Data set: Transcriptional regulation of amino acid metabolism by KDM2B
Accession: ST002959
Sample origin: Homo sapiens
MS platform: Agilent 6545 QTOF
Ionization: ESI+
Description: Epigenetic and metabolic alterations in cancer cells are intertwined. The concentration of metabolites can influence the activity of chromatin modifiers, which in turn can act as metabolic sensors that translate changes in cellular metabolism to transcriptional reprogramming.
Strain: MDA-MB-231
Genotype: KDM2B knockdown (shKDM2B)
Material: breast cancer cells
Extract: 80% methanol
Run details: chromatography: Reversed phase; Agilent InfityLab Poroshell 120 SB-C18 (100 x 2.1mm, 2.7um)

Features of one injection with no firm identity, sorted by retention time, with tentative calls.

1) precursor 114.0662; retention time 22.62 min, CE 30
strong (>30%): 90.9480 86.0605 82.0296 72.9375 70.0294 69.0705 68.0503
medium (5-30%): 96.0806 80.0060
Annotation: Tentative composition C4H8N3O+. The call may need more than this one scan.

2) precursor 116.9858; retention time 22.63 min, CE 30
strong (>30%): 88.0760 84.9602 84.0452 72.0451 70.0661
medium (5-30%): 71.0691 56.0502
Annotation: Neutral losses: CH4O to 84.9602. No formula scored well. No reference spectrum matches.

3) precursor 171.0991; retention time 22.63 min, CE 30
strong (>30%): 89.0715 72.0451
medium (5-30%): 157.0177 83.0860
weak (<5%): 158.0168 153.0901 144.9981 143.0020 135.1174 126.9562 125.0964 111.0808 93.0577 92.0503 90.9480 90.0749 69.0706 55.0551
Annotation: Ion formula C12H12N+; adduct and structure open. What was isolated is the M+1 isotope of that ion.

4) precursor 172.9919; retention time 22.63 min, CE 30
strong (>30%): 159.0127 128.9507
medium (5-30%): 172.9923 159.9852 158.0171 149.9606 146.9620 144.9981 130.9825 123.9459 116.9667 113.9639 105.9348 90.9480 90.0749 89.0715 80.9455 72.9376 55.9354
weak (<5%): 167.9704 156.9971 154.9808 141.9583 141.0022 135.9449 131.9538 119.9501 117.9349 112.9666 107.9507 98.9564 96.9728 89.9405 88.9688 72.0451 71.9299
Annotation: Likely inorganic or metal-containing ion.

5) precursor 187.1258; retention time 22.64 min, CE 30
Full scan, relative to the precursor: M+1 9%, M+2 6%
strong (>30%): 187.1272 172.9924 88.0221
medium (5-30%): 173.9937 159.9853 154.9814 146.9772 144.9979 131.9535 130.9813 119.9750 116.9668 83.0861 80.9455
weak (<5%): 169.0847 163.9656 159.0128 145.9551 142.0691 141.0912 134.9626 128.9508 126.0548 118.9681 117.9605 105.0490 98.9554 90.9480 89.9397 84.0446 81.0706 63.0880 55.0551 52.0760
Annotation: Likely formula C9H18N2S ([M+H]+, ion C9H19N2S+).

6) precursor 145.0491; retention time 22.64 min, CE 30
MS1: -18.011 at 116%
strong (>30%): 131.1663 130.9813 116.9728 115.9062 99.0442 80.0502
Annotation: Ion formula C6H9O4+; adduct and structure open. May be an in-source fragment. Much of the strong signal is not assigned to this ion.

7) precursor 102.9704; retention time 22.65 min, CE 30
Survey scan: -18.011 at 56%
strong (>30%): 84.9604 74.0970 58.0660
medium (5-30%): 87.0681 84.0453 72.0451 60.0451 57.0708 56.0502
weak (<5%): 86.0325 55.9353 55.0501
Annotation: Neutral losses: H2O to 84.9604. No formula scored well. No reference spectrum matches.

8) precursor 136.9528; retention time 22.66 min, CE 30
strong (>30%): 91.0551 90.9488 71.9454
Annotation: Likely inorganic or metal-containing ion.

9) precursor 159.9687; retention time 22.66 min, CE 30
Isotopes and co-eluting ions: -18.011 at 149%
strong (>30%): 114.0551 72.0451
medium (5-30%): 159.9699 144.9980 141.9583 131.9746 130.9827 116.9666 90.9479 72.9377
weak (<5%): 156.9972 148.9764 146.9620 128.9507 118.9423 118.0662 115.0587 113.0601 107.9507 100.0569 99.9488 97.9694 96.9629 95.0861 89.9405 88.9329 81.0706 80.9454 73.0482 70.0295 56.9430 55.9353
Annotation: Likely inorganic or metal-containing ion. A better scan would help confirm this.

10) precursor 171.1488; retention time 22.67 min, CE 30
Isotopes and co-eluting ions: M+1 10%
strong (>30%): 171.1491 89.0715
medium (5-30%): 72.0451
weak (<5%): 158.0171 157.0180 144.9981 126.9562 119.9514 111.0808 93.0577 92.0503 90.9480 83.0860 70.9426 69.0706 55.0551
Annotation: [M+H]+ of C9H18N2O; best candidate, uncertain: 3-Cyclohexyl-1,1-dimethylurea, CN(C)C(=O)NC1CCCCC1.
Fragment ions: 171.1491 precursor; 92.0503 C6H6N+ (loss of C3H13NO); 89.0715 C3H9N2O+ (loss of C6H10); 83.0860 C6H11+ (loss of C3H8N2O); 72.0451 C3H6NO+ (loss of C6H13N)
Candidates for C9H18N2O [M+H]+, with the chance of each: 3-Cyclohexyl-1,1-dimethylurea, CN(C)C(=O)NC1CCCCC1 (0.65); other (0.35)

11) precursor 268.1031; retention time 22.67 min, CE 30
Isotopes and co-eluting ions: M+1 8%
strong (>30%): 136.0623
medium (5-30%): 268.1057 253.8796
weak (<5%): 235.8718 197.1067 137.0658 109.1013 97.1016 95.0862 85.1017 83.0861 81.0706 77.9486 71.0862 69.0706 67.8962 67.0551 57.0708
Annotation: [M+H]+ of C10H13N5O4; best candidate, uncertain: Adenosine, Nc1ncnc2c1ncn2C1OC(CO)C(O)C1O. Likely class: Purine nucleosides.
Fragment ions: 268.1057 precursor; 136.0623 C5H6N5+ (loss of C5H8O4); 95.0862 C7H11+ (loss of C3H3N5O4)
Candidates for C10H13N5O4 [M+H]+, with the chance of each: Adenosine, Nc1ncnc2c1ncn2C1OC(CO)C(O)C1O (0.54); other (0.46)

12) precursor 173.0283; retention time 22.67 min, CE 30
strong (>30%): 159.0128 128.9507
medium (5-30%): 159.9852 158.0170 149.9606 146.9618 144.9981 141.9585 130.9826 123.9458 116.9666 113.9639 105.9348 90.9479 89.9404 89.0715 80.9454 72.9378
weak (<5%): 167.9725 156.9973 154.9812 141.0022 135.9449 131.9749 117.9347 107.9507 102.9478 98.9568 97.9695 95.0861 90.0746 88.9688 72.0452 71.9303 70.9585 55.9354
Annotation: Likely inorganic or metal-containing ion.

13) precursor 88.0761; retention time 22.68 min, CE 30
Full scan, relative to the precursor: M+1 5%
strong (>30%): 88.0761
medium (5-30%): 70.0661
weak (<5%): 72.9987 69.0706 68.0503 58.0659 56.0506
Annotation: Ion formula C4H10NO+; adduct and structure open.
Fragment ions: 88.0761 precursor; 70.0661 C4H8N+ (loss of H2O)
Candidates, with the chance of each: Diethanolamine, OCCNCCO as [M+H-H2O]+ (0.28); 1,2-dimethylaziridin-2-ol, CN1CC1(C)O as [M+H]+ (0.05); 2-(1-Aziridinyl)ethanol, OCCN1CC1 as [M+H]+ (0.04); other (0.63)

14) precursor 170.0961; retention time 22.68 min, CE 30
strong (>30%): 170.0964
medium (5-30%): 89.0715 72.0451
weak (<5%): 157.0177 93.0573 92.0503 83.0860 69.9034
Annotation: Ion formula C12H12N+; adduct and structure open.

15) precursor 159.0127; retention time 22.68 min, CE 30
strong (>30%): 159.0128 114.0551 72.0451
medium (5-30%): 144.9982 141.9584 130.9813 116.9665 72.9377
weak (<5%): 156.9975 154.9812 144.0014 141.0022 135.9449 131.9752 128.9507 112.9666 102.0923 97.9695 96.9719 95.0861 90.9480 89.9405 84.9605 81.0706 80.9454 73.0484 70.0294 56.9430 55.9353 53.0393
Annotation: Likely inorganic or metal-containing ion. A better scan would help confirm this.

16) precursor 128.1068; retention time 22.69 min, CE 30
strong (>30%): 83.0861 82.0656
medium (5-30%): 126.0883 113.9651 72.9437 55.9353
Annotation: Likely formula C7H13NO ([M+H]+, ion C7H14NO+).
Fragment ions: 83.0861 C6H11+ (loss of CH3NO); 82.0656 C5H8N+ (loss of C2H6O)
Candidates for C7H13NO [M+H]+, with the chance of each: N-Cyclohexylformamide, O=CNC1CCCCC1 (0.35); Cyclohexanecarboxamide, NC(=O)C1CCCCC1 (0.07); other (0.58)
